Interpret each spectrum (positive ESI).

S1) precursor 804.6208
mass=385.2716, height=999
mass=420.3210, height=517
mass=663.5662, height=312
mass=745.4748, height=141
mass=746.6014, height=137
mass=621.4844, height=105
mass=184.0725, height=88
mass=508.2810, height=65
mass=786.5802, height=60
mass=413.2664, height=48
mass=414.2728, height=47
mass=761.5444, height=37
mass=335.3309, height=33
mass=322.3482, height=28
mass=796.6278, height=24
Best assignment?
Ion formula probably C46H88NNaO6P+. Another ion of the same compound would help confirm this. Confidence 0.56. tR 7.8 min.
Annotated peaks: m/z 746.6014 C46H83O5P+• | m/z 508.2810 C25H44NNaO6P+ | m/z 414.2728 C20H42NNaO4P+

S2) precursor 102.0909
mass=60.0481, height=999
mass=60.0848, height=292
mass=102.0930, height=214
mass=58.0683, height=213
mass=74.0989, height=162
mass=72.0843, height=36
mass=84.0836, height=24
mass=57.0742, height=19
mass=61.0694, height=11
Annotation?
Ion formula probably C5H12NO+. tR 7.8 min.

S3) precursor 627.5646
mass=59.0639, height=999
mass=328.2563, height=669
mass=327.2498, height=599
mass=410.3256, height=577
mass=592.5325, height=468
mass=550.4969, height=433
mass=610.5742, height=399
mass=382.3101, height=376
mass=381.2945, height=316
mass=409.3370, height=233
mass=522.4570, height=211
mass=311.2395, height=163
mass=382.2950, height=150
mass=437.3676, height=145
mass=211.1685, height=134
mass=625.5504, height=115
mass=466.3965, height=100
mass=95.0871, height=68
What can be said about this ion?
Ion formula C37H75N2O5+; adduct and structure open. Another ion of the same compound would help confirm this. tR 7.9 min.

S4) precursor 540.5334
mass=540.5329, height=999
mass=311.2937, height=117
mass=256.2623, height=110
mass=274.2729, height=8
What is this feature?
Likely formula C34H69NO3 ([M+H]+, ion C34H70NO3+). Confidence 0.75. tR 8.0 min.
Annotated peaks: m/z 540.5329 C34H70NO3+ (precursor) | m/z 311.2937 C20H39O2+ | m/z 274.2729 C16H36NO2+ | m/z 256.2623 C16H34NO+

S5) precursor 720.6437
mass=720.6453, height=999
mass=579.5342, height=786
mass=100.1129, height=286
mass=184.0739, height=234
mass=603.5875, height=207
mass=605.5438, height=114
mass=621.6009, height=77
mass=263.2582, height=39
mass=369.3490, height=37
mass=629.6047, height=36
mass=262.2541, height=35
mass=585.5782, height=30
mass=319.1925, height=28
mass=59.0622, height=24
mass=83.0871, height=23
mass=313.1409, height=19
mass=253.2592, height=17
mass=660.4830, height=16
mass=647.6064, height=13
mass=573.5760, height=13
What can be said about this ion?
Ion formula probably C45H86NO5+. Confidence 0.78. tR 8.1 min.
Structure candidates for C45H85NO5 [M+H]+, most likely first: CCCCCCCCC=CCCCCCCCC(=O)OCC(COCCN(CC)CC)OC(=O)CCCCCCCC=CCCCCCCCC 0.25 | none of these 0.75
Annotated peaks: m/z 720.6453 C45H86NO5+ (precursor) | m/z 629.6047 C39H81O5+ (C6H5N lost) | m/z 621.6009 C44H77O+ (CH9NO4 lost) | m/z 603.5875 C44H75+ | m/z 579.5342 C37H71O4+ | m/z 369.3490 C27H45+ | m/z 262.2541 C18H32N+ | m/z 184.0739 C9H12O4+• | m/z 100.1129 C6H14N+

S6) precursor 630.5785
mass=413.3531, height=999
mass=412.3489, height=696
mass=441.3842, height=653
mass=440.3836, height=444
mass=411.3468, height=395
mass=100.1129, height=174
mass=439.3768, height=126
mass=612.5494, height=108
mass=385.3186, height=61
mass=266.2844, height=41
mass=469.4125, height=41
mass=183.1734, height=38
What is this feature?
Ion formula probably C39H77NNaO3+. Another ion of the same compound would help confirm this. tR 8.2 min.

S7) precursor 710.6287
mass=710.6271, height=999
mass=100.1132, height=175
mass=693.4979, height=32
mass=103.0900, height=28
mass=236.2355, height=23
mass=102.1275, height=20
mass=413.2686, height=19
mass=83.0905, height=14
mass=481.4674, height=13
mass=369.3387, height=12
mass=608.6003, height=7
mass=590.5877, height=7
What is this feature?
Formula candidates: C43H84NO6+ 0.52. If C43H84NO6+: peaks explained: 608.6003 C39H78NO3+, 590.5877 C39H76NO2+, 236.2355 C16H30N+. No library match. tR 8.2 min.

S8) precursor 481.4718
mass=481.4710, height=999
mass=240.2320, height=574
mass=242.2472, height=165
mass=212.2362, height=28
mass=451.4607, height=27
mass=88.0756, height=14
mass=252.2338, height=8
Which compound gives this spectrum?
Formula candidates: C30H61N2O2+ 0.87. Top candidate: [M+H]+ of C30H60N2O2. If C30H61N2O2+: peaks explained: 451.4607 C29H59N2O+, 242.2472 C15H32NO+, 240.2320 C15H30NO+, 212.2362 C14H30N+. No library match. tR 8.3 min.

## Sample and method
Species: Homo sapiens
This injection: method: positive mode; material: postmortem serum; clinical group: Sudden Infant Death Syndrome
Dataset: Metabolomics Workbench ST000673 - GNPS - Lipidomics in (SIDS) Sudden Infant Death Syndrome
Keywords: Metabolomics Workbench, ST000673, MS analysis
Repository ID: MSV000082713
